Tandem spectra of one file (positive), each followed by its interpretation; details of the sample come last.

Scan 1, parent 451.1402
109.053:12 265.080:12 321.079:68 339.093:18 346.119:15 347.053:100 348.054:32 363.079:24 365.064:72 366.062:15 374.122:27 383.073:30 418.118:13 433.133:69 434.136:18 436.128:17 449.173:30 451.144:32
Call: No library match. Candidate ion formulas, none certain: C20H24ClN4O6+ (score 0.11, explains 95%). Precursor loses C5H8 to 383.073. Retention time: 9.0 min.

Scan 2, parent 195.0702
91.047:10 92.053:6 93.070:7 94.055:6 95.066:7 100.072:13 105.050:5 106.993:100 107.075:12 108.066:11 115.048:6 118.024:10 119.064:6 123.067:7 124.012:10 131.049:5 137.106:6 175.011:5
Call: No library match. Candidate ion formulas, none certain: C8H11N4S+ (score 0.11, explains 46%). Retention time: 9.0 min.

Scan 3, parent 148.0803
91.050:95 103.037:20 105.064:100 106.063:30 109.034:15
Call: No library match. No confident formula. Low-mass fragments fit 105.064 C3H9N2O2+. Retention time: 9.2 min.

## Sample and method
The study covers: Salinispora, Pseudomonas stutzeri, Pseudomonas plecoglossicida, Bacillus velezensis
Acquired on: micrOTOF-Q II
Preparation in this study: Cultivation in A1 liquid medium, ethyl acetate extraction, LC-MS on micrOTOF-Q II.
Material: culture extract
Extract: ethyl acetate
Medium: A1 liquid medium
Project: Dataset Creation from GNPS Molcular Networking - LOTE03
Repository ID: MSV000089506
